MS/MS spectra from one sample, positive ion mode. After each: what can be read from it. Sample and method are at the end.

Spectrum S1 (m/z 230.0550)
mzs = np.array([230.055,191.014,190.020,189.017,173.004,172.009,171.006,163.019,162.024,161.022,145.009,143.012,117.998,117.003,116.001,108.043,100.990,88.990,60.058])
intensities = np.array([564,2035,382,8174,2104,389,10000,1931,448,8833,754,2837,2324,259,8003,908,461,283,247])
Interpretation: [M+H]+ of C6H8ClN7O; best candidate, uncertain: Amiloride, NC(N)=NC(=O)c1nc(Cl)c(N)nc1N. Class: Diazines. tR 0.8 min.
Annotated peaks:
- 100.990 C3H2ClN2+
- 116.001 C3H3ClN3+
- 143.012 C4H4ClN4+ loss of C2H5N3O
- 161.022 C4H6ClN4O+ loss of C2H3N3
- 171.006 C5H4ClN4O+ loss of CH5N3
- 230.055 C6H9ClN7O+ precursor
Chance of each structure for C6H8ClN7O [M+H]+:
- Amiloride, NC(N)=NC(=O)c1nc(Cl)c(N)nc1N, p=0.53
- N=NCNC(=O)c1nc(Cl)c(N)nc1N, p=0.07
- other, p=0.40

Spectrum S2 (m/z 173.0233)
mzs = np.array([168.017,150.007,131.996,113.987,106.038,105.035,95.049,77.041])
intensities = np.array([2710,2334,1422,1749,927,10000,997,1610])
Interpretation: Best ion formula, uncertain: C10H5O3+. This ion alone may not settle the call. tR 1.4 min.

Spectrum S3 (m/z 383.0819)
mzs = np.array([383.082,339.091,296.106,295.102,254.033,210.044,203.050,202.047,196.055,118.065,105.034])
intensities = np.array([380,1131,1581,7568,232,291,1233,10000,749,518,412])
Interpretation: Mass differences fit CO2 to 339.091. Formula candidates: C18H15N4O4S+ (91% of fragment height). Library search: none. tR 1.5 min.

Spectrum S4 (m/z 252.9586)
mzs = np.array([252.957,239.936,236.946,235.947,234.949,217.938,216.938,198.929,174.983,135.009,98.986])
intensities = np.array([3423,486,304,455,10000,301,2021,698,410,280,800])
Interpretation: Reads as inorganic or metal-containing ion. tR 2.2 min.

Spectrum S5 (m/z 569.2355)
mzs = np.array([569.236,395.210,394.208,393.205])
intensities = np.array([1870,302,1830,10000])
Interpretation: C22H42NaO15+; most likely C22H42O15 as [M+Na]+. No structure assigned. tR 2.7 min.
Annotated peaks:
- 393.205 C16H34NaO9+
- 569.236 C22H42NaO15+ precursor
Chance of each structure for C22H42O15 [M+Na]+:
- O=C(O)C1OC(OCCOCCOCCOCCOCCOCCOCCOCCO)C(O)C(O)C1O (in silico), p=0.15
- other, p=0.85

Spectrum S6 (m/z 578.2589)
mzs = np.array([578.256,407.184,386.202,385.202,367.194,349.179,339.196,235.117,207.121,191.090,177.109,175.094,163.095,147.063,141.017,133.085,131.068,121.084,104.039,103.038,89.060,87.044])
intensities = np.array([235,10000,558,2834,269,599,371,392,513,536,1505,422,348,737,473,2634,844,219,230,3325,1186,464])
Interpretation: Fragments with one fitting formula: 103.038 C4H7O3+, 89.060 C4H9O2+. No formula scored well. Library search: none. tR 2.8 min.

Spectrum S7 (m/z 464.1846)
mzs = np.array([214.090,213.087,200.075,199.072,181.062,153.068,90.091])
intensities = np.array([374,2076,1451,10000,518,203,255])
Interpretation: Formula candidates: C22H30N3O6S+ (100% of fragment height). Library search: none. tR 2.9 min.

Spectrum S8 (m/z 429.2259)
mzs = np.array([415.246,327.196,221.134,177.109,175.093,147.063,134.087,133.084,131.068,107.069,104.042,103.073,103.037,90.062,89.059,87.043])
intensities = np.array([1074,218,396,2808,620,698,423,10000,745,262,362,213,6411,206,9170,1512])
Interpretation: Fragments with one fitting formula: 103.037 C4H7O3+, 89.059 C4H9O2+, 87.043 C4H7O2+. Commonly read as 89.059 (polyethylene glycol unit), though other structures fit. No formula scored well. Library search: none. tR 3.0 min.

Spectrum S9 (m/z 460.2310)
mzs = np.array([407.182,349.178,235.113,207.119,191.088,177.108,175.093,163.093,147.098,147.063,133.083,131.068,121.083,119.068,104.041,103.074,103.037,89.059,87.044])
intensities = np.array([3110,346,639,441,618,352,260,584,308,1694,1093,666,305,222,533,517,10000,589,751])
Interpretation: Fragments with one fitting formula: 103.037 C4H7O3+, 89.059 C4H9O2+, 87.044 C4H7O2+. No formula scored well. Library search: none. tR 3.0 min.

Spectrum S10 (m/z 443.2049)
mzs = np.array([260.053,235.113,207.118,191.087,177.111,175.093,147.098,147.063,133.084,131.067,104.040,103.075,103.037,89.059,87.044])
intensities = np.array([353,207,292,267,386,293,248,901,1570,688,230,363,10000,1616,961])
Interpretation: Fragments with one fitting formula: 103.037 C4H7O3+, 89.059 C4H9O2+, 87.044 C4H7O2+. Commonly read as 89.059 (polyethylene glycol unit), though other structures fit. No formula scored well. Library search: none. tR 3.0 min.

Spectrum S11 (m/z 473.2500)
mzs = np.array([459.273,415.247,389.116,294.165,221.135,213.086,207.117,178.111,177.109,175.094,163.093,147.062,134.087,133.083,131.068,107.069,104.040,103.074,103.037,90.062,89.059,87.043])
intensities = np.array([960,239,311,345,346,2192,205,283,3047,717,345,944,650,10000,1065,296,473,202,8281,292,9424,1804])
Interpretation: Fragments with one fitting formula: 89.059 C4H9O2+, 87.043 C4H7O2+. Commonly read as 89.059 (polyethylene glycol unit), though other structures fit. No formula scored well. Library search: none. tR 3.1 min.

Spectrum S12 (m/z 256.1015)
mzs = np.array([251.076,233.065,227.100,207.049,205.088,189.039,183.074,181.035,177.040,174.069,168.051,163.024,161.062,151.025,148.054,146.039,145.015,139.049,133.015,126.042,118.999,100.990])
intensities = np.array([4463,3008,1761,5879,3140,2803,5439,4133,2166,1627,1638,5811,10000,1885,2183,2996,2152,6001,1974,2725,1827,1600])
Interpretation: No formula scored well. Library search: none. tR 3.1 min.

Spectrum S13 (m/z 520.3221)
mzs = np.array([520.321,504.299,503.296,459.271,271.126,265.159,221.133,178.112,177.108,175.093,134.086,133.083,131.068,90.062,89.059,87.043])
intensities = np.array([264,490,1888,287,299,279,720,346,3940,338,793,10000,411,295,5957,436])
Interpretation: Mass differences fit NH3 to 503.296. Fragments with one fitting formula: 89.059 C4H9O2+. Commonly read as 89.059 (polyethylene glycol unit), though other structures fit. No formula scored well. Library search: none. tR 3.2 min.

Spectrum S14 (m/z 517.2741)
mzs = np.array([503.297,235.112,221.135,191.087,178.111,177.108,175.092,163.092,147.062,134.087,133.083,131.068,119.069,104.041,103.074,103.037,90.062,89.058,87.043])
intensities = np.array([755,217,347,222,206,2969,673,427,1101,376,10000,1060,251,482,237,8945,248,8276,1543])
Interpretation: Fragments with one fitting formula: 89.058 C4H9O2+, 87.043 C4H7O2+. Commonly read as 89.058 (polyethylene glycol unit), though other structures fit. No formula scored well. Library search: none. tR 3.2 min.

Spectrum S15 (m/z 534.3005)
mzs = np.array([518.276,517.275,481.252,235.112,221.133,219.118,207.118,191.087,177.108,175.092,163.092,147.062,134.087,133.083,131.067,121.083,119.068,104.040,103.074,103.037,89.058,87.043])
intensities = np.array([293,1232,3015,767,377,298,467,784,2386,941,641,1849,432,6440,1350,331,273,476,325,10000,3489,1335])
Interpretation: Mass differences fit NH3 to 517.275. Fragments with one fitting formula: 89.058 C4H9O2+, 87.043 C4H7O2+. Commonly read as 89.058 (polyethylene glycol unit), though other structures fit. No formula scored well. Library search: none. tR 3.2 min.

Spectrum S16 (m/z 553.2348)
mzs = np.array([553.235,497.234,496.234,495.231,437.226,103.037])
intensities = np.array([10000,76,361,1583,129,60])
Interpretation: Best ion formula, uncertain: C27H37O12+. This ion alone may not settle the call. tR 3.3 min.

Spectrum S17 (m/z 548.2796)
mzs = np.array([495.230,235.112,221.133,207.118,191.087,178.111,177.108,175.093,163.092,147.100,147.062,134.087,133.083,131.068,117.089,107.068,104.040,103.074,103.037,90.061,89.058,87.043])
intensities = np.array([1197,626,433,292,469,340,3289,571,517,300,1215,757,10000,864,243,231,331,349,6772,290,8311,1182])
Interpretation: Fragments with one fitting formula: 89.058 C4H9O2+, 87.043 C4H7O2+. Commonly read as 89.058 (polyethylene glycol unit), though other structures fit. No formula scored well. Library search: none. tR 3.3 min.

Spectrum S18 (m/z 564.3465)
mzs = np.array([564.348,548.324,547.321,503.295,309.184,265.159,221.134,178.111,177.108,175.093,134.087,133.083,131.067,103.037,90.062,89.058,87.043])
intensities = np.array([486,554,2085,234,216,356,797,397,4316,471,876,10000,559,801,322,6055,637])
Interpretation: Mass differences fit NH3 to 547.321. Fragments with one fitting formula: 103.037 C4H7O3+, 89.058 C4H9O2+, 87.043 C4H7O2+. Commonly read as 89.058 (polyethylene glycol unit), though other structures fit. No formula scored well. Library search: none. tR 3.3 min.

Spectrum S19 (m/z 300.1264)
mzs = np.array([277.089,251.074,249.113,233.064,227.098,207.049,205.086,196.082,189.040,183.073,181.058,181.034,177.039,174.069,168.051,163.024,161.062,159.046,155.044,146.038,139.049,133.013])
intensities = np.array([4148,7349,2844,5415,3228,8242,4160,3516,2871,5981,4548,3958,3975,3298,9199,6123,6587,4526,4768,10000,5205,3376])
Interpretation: No formula scored well. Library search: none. tR 3.3 min.

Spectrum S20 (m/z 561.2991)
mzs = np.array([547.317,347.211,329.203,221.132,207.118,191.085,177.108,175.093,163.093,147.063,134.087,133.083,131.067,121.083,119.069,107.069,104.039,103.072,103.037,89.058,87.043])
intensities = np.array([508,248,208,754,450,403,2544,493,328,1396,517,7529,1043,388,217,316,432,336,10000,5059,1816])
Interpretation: Fragments with one fitting formula: 89.058 C4H9O2+, 87.043 C4H7O2+. Commonly read as 89.058 (polyethylene glycol unit), though other structures fit. No formula scored well. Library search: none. tR 3.3 min.

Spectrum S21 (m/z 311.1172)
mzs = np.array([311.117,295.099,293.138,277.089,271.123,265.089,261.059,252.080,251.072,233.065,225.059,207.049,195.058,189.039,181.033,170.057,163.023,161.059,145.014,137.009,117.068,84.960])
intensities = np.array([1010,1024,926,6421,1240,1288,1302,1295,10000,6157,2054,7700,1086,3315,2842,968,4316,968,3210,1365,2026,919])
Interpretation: Formula candidates: C13H19N4O3S+ (97% of fragment height). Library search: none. tR 3.3 min.

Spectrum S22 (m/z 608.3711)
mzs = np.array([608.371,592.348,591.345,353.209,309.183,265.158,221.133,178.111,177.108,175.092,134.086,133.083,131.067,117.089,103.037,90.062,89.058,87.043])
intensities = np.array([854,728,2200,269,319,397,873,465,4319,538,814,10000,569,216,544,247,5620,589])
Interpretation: Mass differences fit NH3 to 591.345. Fragments with one fitting formula: 89.058 C4H9O2+, 87.043 C4H7O2+. Commonly read as 89.058 (polyethylene glycol unit), though other structures fit. No formula scored well. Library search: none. tR 3.4 min.

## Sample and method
Species: Homo sapiens
Instrument: impact
Study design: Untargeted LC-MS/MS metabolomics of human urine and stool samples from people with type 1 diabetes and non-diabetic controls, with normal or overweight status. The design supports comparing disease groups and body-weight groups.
Material: Urine
Method: C18 RP-UHPLC, positive mode, Bruker Maxis Impact
Clinical group: type 1 diabetes
Title: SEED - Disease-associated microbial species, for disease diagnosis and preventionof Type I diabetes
